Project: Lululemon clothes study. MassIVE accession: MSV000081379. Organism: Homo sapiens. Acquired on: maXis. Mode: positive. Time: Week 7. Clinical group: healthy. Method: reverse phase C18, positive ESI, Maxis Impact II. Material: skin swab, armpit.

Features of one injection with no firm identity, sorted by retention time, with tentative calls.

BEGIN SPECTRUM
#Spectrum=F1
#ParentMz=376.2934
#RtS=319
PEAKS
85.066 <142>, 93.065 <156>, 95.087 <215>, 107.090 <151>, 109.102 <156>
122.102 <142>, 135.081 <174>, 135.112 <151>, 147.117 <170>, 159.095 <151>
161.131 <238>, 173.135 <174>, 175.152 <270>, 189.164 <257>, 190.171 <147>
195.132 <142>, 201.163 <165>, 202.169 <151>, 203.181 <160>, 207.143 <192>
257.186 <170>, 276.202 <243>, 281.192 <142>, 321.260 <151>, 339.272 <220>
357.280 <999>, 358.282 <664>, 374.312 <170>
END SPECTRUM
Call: Precursor loses H2O to 358.282. Tentative formulas, best first: C22H38N3O2+, score 0.76. The first would be C22H37N3O2 as [M+H]+. Assuming C22H38N3O2+: fragment formulas: 358.282 C22H36N3O+, 203.181 C15H23+, 201.163 C15H21+, 189.164 C14H21+, 173.135 C13H17+, 161.131 C12H17+, 147.117 C11H15+, 135.112 C5H15N2O2+, 135.081 C9H11O+, 109.102 C8H13+, 95.087 C7H11+, 93.065 C2H9N2O2+, 85.066 C5H9O+.

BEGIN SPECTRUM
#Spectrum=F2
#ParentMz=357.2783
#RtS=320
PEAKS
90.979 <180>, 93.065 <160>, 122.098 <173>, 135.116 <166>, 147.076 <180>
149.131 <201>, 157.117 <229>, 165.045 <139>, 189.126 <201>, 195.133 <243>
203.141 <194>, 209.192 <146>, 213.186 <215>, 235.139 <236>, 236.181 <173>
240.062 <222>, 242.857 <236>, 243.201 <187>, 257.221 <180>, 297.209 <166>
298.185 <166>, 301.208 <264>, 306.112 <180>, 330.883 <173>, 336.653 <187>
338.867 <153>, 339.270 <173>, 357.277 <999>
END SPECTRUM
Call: Tentative composition C19H37N2O4+. A better scan would help confirm this.

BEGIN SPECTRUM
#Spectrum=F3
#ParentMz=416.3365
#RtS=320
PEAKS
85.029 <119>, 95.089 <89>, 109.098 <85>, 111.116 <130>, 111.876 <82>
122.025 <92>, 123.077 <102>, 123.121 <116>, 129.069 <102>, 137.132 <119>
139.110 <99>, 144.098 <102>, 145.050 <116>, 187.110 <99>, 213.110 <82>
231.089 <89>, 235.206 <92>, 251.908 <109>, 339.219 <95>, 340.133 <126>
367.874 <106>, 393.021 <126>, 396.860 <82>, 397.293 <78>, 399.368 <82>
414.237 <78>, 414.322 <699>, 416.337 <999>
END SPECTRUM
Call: Low-mass fragments fit 111.116 C8H15+. Tentative formulas, best first: C23H46NO5+, score 0.35.

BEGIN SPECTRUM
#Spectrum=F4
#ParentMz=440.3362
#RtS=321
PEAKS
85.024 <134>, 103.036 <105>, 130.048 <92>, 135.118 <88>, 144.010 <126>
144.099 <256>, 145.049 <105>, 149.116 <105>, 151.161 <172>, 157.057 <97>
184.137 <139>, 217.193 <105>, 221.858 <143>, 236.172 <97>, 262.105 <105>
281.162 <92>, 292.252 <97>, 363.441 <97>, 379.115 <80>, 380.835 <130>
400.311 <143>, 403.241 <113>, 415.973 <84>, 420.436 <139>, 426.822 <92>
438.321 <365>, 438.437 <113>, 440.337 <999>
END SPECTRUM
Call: Tentative composition C25H46NO5+. Much of the strong signal is not assigned to this ion.

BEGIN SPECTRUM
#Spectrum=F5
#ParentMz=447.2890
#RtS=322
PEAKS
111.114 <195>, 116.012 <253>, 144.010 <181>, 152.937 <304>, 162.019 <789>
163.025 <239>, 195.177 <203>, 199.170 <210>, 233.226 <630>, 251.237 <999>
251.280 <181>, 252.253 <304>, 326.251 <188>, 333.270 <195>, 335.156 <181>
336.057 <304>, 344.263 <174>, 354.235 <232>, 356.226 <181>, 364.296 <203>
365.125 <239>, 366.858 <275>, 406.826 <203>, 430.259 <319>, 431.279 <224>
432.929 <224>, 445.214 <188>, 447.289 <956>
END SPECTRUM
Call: Precursor loses C3H9NO2 to 356.226. Tentative formulas, best first: C22H43N2O5S+, score 0.08.

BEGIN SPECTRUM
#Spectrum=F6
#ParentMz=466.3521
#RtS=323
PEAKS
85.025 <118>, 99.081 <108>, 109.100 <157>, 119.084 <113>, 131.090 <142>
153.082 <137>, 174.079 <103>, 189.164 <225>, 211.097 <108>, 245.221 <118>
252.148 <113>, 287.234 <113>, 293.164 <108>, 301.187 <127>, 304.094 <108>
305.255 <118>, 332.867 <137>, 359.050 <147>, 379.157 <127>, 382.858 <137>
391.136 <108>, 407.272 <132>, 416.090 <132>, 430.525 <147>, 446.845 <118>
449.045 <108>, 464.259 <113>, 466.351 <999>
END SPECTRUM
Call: Tentative composition C27H48NO5+.

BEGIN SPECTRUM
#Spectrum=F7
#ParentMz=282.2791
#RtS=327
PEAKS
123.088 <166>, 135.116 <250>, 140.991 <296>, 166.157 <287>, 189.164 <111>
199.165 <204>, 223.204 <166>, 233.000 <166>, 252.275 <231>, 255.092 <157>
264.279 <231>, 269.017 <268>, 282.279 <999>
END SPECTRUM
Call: Tentative composition C18H36NO+. A better scan would help confirm this.

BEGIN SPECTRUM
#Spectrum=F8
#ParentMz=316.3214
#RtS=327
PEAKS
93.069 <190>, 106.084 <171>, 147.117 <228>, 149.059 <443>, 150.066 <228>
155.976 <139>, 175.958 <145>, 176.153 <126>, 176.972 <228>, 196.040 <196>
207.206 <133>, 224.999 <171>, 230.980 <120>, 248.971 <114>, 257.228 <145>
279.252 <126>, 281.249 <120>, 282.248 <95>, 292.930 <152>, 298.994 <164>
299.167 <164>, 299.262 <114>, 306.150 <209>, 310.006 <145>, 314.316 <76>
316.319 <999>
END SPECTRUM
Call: Tentative composition C19H42NO2+. A better scan would help confirm this. Much of the strong signal is not assigned to this ion.
